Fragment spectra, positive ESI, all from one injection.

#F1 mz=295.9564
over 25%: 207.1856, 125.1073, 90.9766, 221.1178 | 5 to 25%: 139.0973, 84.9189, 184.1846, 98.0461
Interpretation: Unassigned. The spectrum may be mixed. Retention time: 0.1 min. CE 21.

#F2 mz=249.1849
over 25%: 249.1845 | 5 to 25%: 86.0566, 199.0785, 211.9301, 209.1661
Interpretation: Best ion formula, uncertain: C16H25O2+. Retention time: 0.2 min. CE 21.

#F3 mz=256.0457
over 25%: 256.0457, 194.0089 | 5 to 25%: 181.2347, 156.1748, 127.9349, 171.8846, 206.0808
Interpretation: Tentative formulas, best first: C10H10NO7+ (34% of fragment height). The spectrum may be mixed. Retention time: 0.3 min. CE 21.

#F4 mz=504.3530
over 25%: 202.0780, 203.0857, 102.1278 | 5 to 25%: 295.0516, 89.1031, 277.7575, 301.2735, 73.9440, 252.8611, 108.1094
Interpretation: Mass differences fit C8H13NO5 to 301.2735. Retention time: 0.3 min. CE 21.

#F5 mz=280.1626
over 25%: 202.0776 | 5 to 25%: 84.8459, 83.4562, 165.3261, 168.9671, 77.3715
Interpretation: Best ion formula, uncertain: C16H23O4+. The selected precursor is its M+1 isotope peak. Retention time: 0.3 min. CE 21.

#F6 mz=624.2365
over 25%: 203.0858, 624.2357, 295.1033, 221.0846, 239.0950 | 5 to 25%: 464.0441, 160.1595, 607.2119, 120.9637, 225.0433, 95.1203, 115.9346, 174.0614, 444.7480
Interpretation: Tentative formulas, best first: C32H38N3O8S+ (56% of fragment height). Retention time: 0.4 min. CE 21.

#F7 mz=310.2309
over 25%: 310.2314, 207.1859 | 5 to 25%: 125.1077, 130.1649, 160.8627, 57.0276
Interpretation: Tentative formulas, best first: C17H32N3S+ (52% of fragment height). Retention time: 0.4 min. CE 21.

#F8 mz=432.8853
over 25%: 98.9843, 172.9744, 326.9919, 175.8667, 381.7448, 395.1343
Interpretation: Likely inorganic or metal-containing ion. Estimated probability 0.65. Retention time: 0.4 min. CE 21.

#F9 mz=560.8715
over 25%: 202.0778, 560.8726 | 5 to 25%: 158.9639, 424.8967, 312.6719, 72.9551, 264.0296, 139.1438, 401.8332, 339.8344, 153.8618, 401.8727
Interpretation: Likely inorganic or metal-containing ion. Estimated probability 0.65. Retention time: 0.6 min. CE 21.

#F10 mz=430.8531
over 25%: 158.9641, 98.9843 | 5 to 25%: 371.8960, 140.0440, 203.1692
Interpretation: Likely inorganic or metal-containing ion. Estimated probability 0.65. The spectrum may be mixed. Retention time: 0.6 min. CE 21.

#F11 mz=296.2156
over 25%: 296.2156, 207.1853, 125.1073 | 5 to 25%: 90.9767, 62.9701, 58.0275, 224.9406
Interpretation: Tentative formulas, best first: C16H30N3S+ (53% of fragment height). Retention time: 0.7 min. CE 21.

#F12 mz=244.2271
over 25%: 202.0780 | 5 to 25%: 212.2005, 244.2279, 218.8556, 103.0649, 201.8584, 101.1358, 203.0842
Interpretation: Best ion formula, uncertain: C14H30NO2+. Another ion of the same compound would help confirm this. Much of the strong signal is not assigned to this ion. Retention time: 0.7 min. CE 21.

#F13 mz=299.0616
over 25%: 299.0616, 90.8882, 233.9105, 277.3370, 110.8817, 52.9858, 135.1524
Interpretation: Best ion formula, uncertain: C20H12OP+. Possibly formed in the source. Much of the strong signal is not assigned to this ion. The spectrum may be mixed. Retention time: 0.8 min. CE 21.

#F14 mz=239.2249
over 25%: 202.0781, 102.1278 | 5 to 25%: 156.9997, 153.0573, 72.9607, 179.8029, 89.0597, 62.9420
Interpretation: Not annotated. The spectrum may be mixed. Retention time: 1.0 min. CE 21.

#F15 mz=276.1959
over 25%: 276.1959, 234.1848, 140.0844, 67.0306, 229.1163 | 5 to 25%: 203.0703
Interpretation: Best ion formula, uncertain: C17H26NO2+. Retention time: 1.3 min. CE 21.

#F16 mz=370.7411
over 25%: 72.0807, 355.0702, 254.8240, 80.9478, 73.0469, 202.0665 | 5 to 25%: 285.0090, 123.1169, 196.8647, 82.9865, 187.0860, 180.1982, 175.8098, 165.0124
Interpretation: Unassigned. The spectrum may be mixed. Retention time: 1.6 min. CE 21.

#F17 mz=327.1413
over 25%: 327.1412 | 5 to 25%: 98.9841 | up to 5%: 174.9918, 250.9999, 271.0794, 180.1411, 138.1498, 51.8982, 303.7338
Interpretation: Best ion formula, uncertain: C14H24NaO7+. The call may need more than this one scan. Retention time: 2.0 min. CE 21.

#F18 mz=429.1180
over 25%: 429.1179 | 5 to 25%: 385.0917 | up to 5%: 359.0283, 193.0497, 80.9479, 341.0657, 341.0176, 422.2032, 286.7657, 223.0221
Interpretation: Likely siloxane background ion. A better scan would help confirm this. Estimated probability 0.93. Retention time: 2.0 min. CE 21.

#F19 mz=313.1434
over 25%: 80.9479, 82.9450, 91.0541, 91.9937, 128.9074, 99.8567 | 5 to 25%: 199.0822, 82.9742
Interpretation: Best ion formula, uncertain: C19H21O4+. A better scan would help confirm this. Much of the strong signal is not assigned to this ion. Retention time: 2.0 min. CE 21.

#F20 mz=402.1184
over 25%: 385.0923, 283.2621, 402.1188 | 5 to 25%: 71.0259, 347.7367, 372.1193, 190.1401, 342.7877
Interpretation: Best ion formula, uncertain: C20H20NO8+. A better scan would help confirm this. Retention time: 2.1 min. CE 21.

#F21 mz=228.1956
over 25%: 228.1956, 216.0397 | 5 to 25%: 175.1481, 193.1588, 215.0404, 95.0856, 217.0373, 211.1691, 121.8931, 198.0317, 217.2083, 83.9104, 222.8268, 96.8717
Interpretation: Best ion formula, uncertain: C13H26NO2+. Retention time: 2.1 min. CE 21.

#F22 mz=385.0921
over 25%: 385.0918 [C20H17O8+ precursor] | 5 to 25%: 203.0851 [C16H11+] | up to 5%: 341.0660 [C18H13O7+], 96.9219, 103.1414, 232.0740, 104.0385, 109.8681, 311.2033
Interpretation: [M+H]+ of C20H16O8; best candidate, uncertain: O=C1OCCOC(=O)c2ccc(cc2)C(=O)OCCOC(=O)c2ccc1cc2. A better scan would help confirm this. Estimated probability 0.57. Retention time: 2.2 min. CE 21.
Ranked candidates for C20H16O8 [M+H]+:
  57% O=C1OCCOC(=O)c2ccc(cc2)C(=O)OCCOC(=O)c2ccc1cc2
  3% O=C1OCCOC(=O)c2cccc(c2)C(=O)OCCOC(=O)c2cccc1c2
  40% none of these

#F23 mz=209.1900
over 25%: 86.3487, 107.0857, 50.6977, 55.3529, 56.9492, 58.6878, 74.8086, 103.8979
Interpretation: Best ion formula, uncertain: C14H25O+. Much of the strong signal is not assigned to this ion. Retention time: 2.2 min. CE 21.

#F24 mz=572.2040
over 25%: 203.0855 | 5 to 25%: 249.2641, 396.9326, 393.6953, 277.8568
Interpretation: Tentative formulas, best first: C34H31NNaO6+ (39% of fragment height). Retention time: 2.4 min. CE 21.

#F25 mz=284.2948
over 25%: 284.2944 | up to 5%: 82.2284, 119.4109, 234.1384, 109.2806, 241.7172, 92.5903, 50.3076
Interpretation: Best ion formula, uncertain: C18H38NO+. A better scan would help confirm this. Retention time: 2.5 min. CE 21.

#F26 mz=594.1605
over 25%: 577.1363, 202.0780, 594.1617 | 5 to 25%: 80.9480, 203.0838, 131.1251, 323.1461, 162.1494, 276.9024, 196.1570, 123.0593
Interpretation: Best ion formula, uncertain: C30H28NO12+. A better scan would help confirm this. Retention time: 2.6 min. CE 21.

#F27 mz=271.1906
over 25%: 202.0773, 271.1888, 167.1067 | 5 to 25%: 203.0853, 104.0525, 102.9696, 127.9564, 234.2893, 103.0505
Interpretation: Unassigned. Retention time: 2.6 min. CE 21.

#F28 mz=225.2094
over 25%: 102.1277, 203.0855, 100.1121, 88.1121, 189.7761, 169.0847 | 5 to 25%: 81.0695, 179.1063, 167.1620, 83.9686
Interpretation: Not annotated. The spectrum may be mixed. Retention time: 2.8 min. CE 21.

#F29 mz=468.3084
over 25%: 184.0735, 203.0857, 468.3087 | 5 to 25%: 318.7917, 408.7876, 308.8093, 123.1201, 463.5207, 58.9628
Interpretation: Ion formula C22H47NO7P+; adduct and structure open. A better scan would help confirm this. Retention time: 2.9 min. CE 21.

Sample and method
Source: Homo sapiens; human cytomegalovirus
Acquired on: Thermo Orbitrap Exploris 240
Sample metadata: method: positive mode, reversed phase C18; strain: primary human foreskin fibroblasts (HFF); time: 72 hours post infection; material: cultured primary fibroblast cells; treatment: HCMV infection with vehicle (water); dna synthesis inhibtor: H20 Time
Project: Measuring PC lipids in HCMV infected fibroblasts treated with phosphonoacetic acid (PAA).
